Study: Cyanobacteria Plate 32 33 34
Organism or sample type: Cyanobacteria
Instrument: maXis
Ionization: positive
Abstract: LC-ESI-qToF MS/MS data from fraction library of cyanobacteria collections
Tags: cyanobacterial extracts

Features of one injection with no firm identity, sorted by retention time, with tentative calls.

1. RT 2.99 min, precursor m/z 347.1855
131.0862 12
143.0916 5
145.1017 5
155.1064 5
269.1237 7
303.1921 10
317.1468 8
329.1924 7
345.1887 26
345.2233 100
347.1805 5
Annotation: Tentative composition C20H27O5+. This scan alone may not settle the call. Much of the strong signal is not assigned to this ion.

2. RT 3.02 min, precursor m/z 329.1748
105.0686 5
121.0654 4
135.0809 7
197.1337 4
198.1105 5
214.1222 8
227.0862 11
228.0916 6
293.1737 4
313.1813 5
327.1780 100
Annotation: Tentative composition C18H26NaO4+. Another ion of the same compound would help confirm this. Much of the strong signal is not assigned to this ion.

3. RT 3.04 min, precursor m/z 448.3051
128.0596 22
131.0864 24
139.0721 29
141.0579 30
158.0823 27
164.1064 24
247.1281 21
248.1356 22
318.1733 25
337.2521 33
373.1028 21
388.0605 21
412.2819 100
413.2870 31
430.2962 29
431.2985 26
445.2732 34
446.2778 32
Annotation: Precursor loses 2 H2O to 412.2819. The ion is C26H42NO5+.

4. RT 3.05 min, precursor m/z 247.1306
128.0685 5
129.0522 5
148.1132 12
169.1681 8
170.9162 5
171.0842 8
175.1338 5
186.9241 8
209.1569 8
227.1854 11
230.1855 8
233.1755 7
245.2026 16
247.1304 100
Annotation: Tentative composition C13H20NaO3+. This scan alone may not settle the call.

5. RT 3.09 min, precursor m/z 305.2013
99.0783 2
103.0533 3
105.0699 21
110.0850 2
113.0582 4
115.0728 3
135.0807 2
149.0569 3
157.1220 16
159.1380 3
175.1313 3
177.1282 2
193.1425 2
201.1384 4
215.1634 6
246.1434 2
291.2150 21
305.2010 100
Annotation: The ion is C21H25N2+. This scan alone may not settle the call.

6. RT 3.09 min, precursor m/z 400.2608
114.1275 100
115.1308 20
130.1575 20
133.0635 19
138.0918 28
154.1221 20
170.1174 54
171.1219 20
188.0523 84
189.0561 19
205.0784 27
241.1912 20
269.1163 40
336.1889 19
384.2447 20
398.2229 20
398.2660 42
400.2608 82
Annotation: Small ions: 138.0918 C8H12NO+, 114.1275 C7H16N+. No formula scored well. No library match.

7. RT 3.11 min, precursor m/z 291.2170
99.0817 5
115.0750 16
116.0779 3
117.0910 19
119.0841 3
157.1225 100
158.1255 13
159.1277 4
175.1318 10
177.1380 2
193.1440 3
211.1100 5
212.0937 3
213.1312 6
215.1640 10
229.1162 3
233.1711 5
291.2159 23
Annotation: Ion C15H31O5+, likely [M+H]+ of C15H30O5; structure open. This scan alone may not settle the call.
Structure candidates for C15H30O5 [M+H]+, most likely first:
10% 2-[2-(2-ethoxyethoxy)ethoxy]ethyl heptanoate, CCCCCCC(=O)OCCOCCOCCOCC
3% C=CCOCC(C)OCC(C)OCC(C)OCC(C)O
87% none of these

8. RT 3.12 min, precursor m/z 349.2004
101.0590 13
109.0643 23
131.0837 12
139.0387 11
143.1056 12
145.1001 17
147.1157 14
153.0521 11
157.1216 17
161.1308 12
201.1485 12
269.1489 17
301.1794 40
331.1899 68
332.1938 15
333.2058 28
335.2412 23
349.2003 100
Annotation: Precursor loses H2O to 331.1899. Ion C20H29O5+, likely [M+H]+ of C20H28O5; structure open.

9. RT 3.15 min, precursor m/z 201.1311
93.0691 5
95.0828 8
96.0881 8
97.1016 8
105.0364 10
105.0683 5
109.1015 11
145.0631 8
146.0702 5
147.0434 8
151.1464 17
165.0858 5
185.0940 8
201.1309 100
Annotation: Tentative composition C11H21OS+.

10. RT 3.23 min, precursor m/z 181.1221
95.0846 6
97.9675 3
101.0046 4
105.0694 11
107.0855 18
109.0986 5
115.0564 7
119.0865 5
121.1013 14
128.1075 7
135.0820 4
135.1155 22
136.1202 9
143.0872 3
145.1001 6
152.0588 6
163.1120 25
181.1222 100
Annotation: Precursor loses H2O to 163.1120, 2 H2O to 145.1001, CH2O2 to 135.1155, C2H4O2 to 121.1013. Tentatively Dihydroactinidiolide, CC1(C)CCCC2(C)OC(=O)C=C12 (C11H16O2, [M+H]+). This scan alone may not settle the call.
Structure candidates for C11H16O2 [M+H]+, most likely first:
69% Dihydroactinidiolide, CC1(C)CCCC2(C)OC(=O)C=C12
6% 3,6,6-trimethyl-4,5,7,7a-tetrahydro-1-benzofuran-2-one, CC1=C2CCC(C)(C)CC2OC1=O
4% 3,4-dimethyl-1-oxaspiro[4.5]dec-3-en-2-one, CC1=C(C)C2(CCCCC2)OC1=O
21% none of these

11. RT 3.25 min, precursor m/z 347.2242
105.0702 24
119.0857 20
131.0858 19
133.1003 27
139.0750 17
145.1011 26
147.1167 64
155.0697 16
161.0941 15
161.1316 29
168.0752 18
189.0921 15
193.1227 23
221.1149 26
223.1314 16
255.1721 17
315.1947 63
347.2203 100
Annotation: Tentative composition C21H31O4+.

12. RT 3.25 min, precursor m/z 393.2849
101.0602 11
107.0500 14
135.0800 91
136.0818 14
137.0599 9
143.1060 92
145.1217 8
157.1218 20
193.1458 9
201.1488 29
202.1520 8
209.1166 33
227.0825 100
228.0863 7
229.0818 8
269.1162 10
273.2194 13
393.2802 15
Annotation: Small ions: 107.0500 C7H7O+, 101.0602 C5H9O2+. No formula scored well. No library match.

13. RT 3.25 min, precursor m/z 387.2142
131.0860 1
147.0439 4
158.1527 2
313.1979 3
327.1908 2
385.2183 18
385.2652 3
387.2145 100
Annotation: Precursor loses C2H4O2 to 327.1908. Tentative composition C21H32NaO5+.

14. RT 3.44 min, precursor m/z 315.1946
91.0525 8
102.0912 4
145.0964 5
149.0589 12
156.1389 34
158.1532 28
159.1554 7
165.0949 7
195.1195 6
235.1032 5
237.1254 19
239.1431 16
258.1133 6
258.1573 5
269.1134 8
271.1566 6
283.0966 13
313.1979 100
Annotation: Tentative composition C20H27O3+. This scan alone may not settle the call. Much of the strong signal is not assigned to this ion.

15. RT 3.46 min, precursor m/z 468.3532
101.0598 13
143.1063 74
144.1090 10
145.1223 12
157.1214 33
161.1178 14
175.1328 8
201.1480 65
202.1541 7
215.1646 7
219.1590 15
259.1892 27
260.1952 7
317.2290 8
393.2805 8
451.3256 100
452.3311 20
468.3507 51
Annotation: Precursor loses NH3 to 451.3256. Tentative composition C23H50NO8+. Another ion of the same compound would help confirm this.

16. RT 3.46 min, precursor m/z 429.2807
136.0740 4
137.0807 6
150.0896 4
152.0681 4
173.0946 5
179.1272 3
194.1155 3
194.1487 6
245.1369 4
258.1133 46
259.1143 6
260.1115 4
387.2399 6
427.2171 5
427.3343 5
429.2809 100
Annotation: Tentative composition C21H42NaO7+. Another ion of the same compound would help confirm this.

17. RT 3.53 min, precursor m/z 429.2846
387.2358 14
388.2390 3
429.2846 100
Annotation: Precursor loses C3H6 to 387.2358. Ion C21H42NaO7+, likely [M+Na]+ of C21H42O7; structure open. Another ion of the same compound would help confirm this.

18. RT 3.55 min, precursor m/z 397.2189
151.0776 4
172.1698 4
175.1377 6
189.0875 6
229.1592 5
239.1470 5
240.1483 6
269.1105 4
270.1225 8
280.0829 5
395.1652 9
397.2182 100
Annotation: The ion is C19H34NaO7+. Another ion of the same compound would help confirm this.

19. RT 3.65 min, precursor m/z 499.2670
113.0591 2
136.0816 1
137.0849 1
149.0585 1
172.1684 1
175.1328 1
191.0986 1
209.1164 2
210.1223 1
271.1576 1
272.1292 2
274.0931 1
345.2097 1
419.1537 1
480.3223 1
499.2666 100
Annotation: The ion is C27H40NaO7+. Another ion of the same compound would help confirm this.

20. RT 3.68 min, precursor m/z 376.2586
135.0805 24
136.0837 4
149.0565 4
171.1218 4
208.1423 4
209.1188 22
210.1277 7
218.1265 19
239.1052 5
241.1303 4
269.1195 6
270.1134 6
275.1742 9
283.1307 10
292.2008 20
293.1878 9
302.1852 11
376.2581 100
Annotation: The ion is C21H34N3O3+. This scan alone may not settle the call.

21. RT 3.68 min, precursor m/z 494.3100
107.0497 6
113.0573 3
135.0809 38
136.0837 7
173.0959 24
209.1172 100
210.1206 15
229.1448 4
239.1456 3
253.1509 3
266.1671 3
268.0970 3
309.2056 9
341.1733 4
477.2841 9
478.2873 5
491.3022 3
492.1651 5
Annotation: [M+NH4]+ of C27H40O7, probably CCCCOCCOCC(O)COc1ccc(C(C)(C)c2ccc(OCC(O)CO)cc2)cc1.
Structure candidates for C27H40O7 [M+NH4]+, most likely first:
76% CCCCOCCOCC(O)COc1ccc(C(C)(C)c2ccc(OCC(O)CO)cc2)cc1
24% none of these

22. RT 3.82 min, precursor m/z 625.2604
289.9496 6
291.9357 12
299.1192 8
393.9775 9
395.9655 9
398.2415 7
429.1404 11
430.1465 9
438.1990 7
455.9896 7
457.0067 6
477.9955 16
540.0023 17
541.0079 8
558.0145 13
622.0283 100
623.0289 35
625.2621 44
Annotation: Tentative composition C36H37N2O8+. Much of the strong signal is not assigned to this ion.

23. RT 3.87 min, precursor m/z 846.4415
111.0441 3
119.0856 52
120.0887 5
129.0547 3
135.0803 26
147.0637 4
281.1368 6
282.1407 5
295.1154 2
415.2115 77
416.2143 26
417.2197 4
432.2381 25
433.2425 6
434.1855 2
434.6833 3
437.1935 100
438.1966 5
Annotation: Tentative composition C48H64NO12+. Another ion of the same compound would help confirm this.

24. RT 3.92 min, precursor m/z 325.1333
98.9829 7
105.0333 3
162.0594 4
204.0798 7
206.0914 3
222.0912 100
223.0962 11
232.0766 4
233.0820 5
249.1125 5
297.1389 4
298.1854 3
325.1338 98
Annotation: Ion C22H17N2O+, likely [M+H]+ of C22H16N2O; structure open.
Structure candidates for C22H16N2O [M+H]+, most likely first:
15% O=C1C(=Nc2ccccc2)C=C(Nc2ccccc2)c2ccccc21
85% none of these

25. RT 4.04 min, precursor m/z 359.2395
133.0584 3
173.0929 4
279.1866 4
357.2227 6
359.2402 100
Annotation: Tentative composition C17H36NaO6+. Another ion of the same compound would help confirm this.
